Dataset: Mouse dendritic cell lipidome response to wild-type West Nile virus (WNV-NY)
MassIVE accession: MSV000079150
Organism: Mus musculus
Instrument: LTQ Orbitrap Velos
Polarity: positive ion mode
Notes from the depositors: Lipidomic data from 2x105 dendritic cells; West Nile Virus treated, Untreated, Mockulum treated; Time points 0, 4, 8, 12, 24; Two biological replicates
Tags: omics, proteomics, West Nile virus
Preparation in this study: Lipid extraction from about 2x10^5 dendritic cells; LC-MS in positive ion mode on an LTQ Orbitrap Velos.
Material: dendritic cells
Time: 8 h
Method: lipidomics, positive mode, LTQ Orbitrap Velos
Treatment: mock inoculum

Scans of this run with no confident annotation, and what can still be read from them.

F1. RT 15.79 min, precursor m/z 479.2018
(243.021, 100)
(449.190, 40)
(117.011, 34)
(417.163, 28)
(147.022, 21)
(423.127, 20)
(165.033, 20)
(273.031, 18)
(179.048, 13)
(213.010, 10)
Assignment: Best ion formula, uncertain: C21H37O8P2+. Confidence 0.68.
Fragment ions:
147.022 = C5H8O3P+
165.033 = C5H10O4P+
179.048 = C6H12O4P+
213.010 = C5H11O5P2+
273.031 = C7H15O7P2+
417.163 = C19H31O6P2+ (C2H6O2 lost)
449.190 = C20H35O7P2+ (CH2O lost)

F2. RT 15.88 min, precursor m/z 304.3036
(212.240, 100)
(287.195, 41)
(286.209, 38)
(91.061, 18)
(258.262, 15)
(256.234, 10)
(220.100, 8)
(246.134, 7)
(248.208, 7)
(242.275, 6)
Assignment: Tentatively Benzododecinium, CCCCCCCCCCCC[N+](C)(C)Cc1ccccc1 or a related isomer (C21H38N, [M]+).

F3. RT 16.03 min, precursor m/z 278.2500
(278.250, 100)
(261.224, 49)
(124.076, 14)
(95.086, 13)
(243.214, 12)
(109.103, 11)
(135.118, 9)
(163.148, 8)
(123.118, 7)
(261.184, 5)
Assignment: A weak lead: FA 18:3 amide, C18H31NO, [M+H]+. Confidence 0.60.
Fragment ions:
95.086 = C7H11+ (C11H21NO lost)
109.103 = C8H13+ (C10H19NO lost)
123.118 = C9H15+ (C9H17NO lost)
124.076 = C7H10NO+ (C11H22 lost)
135.118 = C10H15+ (C8H17NO lost)
163.148 = C12H19+ (C6H13NO lost)
243.214 = C18H27+ (H2O + NH3 lost)
261.224 = C18H29O+ (NH3 lost)
278.250 = precursor

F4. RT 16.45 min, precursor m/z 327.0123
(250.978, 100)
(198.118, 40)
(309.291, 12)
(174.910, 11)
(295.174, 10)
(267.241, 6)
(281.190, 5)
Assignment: Best ion formula, uncertain: C9H19Cl3O4P+. A better scan would help confirm this.

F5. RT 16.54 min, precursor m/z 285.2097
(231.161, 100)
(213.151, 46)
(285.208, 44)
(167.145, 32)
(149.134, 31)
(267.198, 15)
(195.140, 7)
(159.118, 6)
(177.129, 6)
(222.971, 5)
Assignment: C16H29O4+; most likely C16H28O4 as [M+H]+. No structure assigned. Confidence 0.75.
Fragment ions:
149.134 = C11H17+ (C5H12O4 lost)
167.145 = C11H19O+ (C5H10O3 lost)
195.140 = C12H19O2+ (C4H10O2 lost)
213.151 = C12H21O3+ (C4H8O lost)
231.161 = C12H23O4+ (C4H6 lost)
267.198 = C16H27O3+ (H2O lost)
285.208 = precursor
Chance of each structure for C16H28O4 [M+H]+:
1,6-dioxacyclooctadecane-7,18-dione, O=C1CCCCCCCCCCC(=O)OCCCCO1: 0.17
3-methyl-1,5-dioxacycloheptadecane-6,17-dione, CC1COC(=O)CCCCCCCCCCC(=O)OC1: 0.16
other: 0.67

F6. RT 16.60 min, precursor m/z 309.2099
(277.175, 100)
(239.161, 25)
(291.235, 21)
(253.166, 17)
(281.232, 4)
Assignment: Ion formula C18H29O4+; adduct and structure open. A better scan would help confirm this. Some main peaks are unassigned, so the spectrum may be mixed.

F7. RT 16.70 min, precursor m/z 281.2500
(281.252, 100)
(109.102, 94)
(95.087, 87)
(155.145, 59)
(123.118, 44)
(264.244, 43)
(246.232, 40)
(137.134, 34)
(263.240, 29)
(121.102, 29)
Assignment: Best ion formula, uncertain: C18H33O2+. A better scan would help confirm this. Confidence 0.81.
Fragment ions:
95.087 = C7H11+ (C11H22O2 lost)
109.102 = C8H13+ (C10H20O2 lost)
121.102 = C9H13+ (C9H20O2 lost)
123.118 = C9H15+ (C9H18O2 lost)
137.134 = C10H17+ (C8H16O2 lost)
155.145 = C10H19O+ (C8H14O lost)
263.240 = C18H31O+ (H2O lost)
281.252 = precursor

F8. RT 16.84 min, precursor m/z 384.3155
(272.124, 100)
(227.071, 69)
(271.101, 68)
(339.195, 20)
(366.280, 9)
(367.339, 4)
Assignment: Best ion formula, uncertain: C22H42NO4+. A better scan would help confirm this. Some main peaks are unassigned, so the spectrum may be mixed.

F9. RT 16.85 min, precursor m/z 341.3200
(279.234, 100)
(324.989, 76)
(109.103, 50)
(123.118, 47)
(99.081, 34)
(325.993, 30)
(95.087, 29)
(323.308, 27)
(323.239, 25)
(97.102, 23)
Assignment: Mass differences fit H2O to 323.308. Low-mass fragments fit 123.118 C9H15+, 109.103 C8H13+, 97.102 C7H13+, 95.087 C7H11+.

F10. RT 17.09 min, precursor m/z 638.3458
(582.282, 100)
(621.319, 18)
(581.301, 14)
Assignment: Tentative formulas, best first: C35H48N3O8+ (70% of fragment height). Mass differences fit NH3 to 621.319, C4H8 to 582.282.

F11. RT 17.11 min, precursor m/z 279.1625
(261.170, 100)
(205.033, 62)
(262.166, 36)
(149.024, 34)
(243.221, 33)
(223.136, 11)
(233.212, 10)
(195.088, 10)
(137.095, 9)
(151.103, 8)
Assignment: Ion formula C16H23O4+; adduct and structure open. A better scan would help confirm this. Some main peaks are unassigned, so the spectrum may be mixed.

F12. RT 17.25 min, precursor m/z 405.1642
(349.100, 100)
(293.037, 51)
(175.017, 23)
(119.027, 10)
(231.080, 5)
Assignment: Tentative formulas, best first: C24H22FN2O3+ (100% of fragment height). Mass differences fit C4H8 to 349.100.

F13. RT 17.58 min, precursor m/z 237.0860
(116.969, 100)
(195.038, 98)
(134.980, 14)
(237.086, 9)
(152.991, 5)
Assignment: Probably not a sample metabolite as such: calcium adduct ion, CaC8H21O3S+. Confidence 0.93.

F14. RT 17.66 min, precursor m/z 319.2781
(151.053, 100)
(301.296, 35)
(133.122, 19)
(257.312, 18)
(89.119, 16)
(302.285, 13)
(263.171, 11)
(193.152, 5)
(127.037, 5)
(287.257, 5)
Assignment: Best ion formula, uncertain: C20H35N2O+. A better scan would help confirm this. Some main peaks are unassigned, so the spectrum may be mixed.

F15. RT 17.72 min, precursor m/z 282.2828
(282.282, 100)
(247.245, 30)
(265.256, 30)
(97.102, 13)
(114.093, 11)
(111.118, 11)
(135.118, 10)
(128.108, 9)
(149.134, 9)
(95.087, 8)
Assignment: A weak lead: FA 18:1 amide, C18H35NO, [M+H]+. Confidence 0.53.
Fragment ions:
95.087 = C7H11+ (C11H25NO lost)
97.102 = C7H13+ (C11H23NO lost)
111.118 = C8H15+ (C10H21NO lost)
114.093 = C6H12NO+ (C12H24 lost)
128.108 = C7H14NO+ (C11H22 lost)
135.118 = C10H15+ (C8H21NO lost)
149.134 = C11H17+ (C7H19NO lost)
247.245 = C18H31+ (H2O + NH3 lost)
265.256 = C18H33O+ (NH3 lost)
282.282 = precursor

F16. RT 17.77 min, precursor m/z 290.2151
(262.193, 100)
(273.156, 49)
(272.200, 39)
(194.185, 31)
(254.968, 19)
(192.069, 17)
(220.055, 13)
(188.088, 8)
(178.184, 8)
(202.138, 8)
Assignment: Best ion formula, uncertain: C18H28NO2+. A better scan would help confirm this.

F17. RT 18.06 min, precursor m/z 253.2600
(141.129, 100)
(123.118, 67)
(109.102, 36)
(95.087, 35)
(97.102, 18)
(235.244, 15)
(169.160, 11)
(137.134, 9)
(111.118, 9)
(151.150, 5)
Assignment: Not annotated.

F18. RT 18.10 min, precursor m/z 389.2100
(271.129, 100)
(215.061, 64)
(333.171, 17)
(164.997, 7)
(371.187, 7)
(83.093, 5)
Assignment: C19H34O6P+; most likely C19H33O6P as [M+H]+. No structure assigned. Class: Benzene and substituted derivatives. A better scan would help confirm this. Confidence 0.84.
Fragment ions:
164.997 = C4H6O5P+
Chance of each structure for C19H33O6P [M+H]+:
CC(C)(C)c1ccc(OP(O)OCC(CO)(CO)CO)c(C(C)(C)C)c1: 0.41
other: 0.59

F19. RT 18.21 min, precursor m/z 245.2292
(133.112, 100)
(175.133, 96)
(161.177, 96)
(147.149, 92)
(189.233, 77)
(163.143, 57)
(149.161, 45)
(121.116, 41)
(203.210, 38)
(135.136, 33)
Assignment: Best ion formula, uncertain: C18H29+. A better scan would help confirm this. Some main peaks are unassigned, so the spectrum may be mixed.

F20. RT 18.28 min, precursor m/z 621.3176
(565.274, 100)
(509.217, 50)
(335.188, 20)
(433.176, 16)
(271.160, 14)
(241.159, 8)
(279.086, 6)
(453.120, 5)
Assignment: Ion formula C33H51O7P2+; adduct and structure open. A better scan would help confirm this.

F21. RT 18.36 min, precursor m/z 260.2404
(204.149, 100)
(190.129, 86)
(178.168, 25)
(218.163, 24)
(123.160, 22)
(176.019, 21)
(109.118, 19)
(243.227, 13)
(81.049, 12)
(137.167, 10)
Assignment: Ion formula C18H30N+; adduct and structure open. A better scan would help confirm this. Some main peaks are unassigned, so the spectrum may be mixed.

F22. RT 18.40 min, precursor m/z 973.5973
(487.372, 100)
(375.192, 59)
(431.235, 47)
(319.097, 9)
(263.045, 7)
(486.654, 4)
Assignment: C58H87O8P2+; most likely C29H43O4P as [2M+H]+. No structure assigned. This ion alone may not settle the call. Confidence 0.79.
Fragment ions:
263.045 = C6H17O7P2+

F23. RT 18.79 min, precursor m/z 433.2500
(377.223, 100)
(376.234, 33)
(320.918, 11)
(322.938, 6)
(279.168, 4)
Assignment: Tentative formulas, best first: C27H33N2O3+ (59% of fragment height).

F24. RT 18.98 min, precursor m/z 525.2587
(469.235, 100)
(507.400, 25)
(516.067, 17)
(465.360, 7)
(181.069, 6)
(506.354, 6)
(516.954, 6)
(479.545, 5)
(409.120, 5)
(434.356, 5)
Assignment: Best ion formula, uncertain: C29H43KO4P+. This ion alone may not settle the call. Confidence 0.69.
Fragment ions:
469.235 = C26H39KO3P+ (C3H4O lost)

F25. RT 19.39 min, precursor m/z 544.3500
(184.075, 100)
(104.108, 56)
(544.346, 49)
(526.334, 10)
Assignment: Probably LPC 20:4, C28H50NO7P, as [M+H]+. Confidence 0.88.
Fragment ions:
104.108 = C5H14NO+
184.075 = C5H15NO4P+
526.334 = C28H49NO6P+ (H2O lost)
544.346 = precursor

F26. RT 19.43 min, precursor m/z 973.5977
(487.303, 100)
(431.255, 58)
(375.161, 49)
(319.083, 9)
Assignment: C58H87O8P2+; most likely C29H43O4P as [2M+H]+. No structure assigned. This ion alone may not settle the call. Confidence 0.83.

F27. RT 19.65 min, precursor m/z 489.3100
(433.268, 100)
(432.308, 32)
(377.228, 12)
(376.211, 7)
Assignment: Best ion formula, uncertain: C29H44O4P+. The selected precursor is its M+2 isotope peak. Confidence 0.60.

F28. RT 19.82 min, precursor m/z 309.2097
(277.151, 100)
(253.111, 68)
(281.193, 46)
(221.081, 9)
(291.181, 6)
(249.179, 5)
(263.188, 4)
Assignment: Ion formula C18H29O4+; adduct and structure open. A better scan would help confirm this. Some main peaks are unassigned, so the spectrum may be mixed.

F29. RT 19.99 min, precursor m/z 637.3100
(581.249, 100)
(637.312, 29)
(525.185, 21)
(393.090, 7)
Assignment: Tentative formulas, best first: C29H49O15+ (100% of fragment height). Mass differences fit C4H8 to 581.249.

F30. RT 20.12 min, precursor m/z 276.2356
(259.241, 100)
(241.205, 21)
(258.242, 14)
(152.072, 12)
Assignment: Ion formula C18H30NO+; adduct and structure open. A better scan would help confirm this. Some main peaks are unassigned, so the spectrum may be mixed.

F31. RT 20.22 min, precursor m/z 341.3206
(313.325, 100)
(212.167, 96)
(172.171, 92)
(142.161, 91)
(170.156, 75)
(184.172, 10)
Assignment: C20H41N2O2+; most likely C20H40N2O2 as [M+H]+. No structure assigned. Confidence 0.89.
Fragment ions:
142.161 = C9H20N+ (C11H21NO2 lost)
170.156 = C10H20NO+ (C10H21NO lost)
172.171 = C10H22NO+ (C10H19NO lost)
184.172 = C11H22NO+ (C9H19NO lost)
212.167 = C12H22NO2+ (C8H19N lost)
313.325 = C19H41N2O+ (CO lost)

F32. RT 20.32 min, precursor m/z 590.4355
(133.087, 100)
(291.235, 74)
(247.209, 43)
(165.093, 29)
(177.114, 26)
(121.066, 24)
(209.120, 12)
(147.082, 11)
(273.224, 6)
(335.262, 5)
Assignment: Tentatively CCCCCCCCCc1ccc(OCCOCCOCCOCCOCCOCCOCCOCCO)cc1 or a related isomer (C31H56O9, [M+NH4]+). Confidence 0.52.
Fragment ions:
121.066 = C8H9O+
147.082 = C10H11O+
165.093 = C10H13O2+
209.120 = C12H17O3+
247.209 = C17H27O+
273.224 = C19H29O+
291.235 = C19H31O2+
Chance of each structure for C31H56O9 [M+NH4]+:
CCCCCCCCCc1ccc(OCCOCCOCCOCCOCCOCCOCCOCCO)cc1: 0.32
CCCCCCC(C)(C)c1ccc(OCCOCCOCCOCCOCCOCCOCCOCCO)cc1: 0.06
CCC(C)CCC(CC)c1ccc(OCCOCCOCCOCCOCCOCCOCCOCCO)cc1: 0.04
CCCCC(CCCC)c1ccc(OCCOCCOCCOCCOCCOCCOCCOCCO)cc1: 0.04
CCCCCC(C)(CC)c1ccc(OCCOCCOCCOCCOCCOCCOCCOCCO)cc1: 0.03
other: 0.51

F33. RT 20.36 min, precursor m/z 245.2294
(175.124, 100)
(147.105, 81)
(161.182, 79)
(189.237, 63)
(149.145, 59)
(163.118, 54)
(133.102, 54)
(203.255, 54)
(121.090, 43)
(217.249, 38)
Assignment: Best ion formula, uncertain: C18H29+. A better scan would help confirm this. Some main peaks are unassigned, so the spectrum may be mixed.

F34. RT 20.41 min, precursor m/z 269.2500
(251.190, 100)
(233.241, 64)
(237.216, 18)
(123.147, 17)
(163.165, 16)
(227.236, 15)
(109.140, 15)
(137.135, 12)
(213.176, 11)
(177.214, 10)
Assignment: Low-mass fragments fit 137.135 C10H17+.
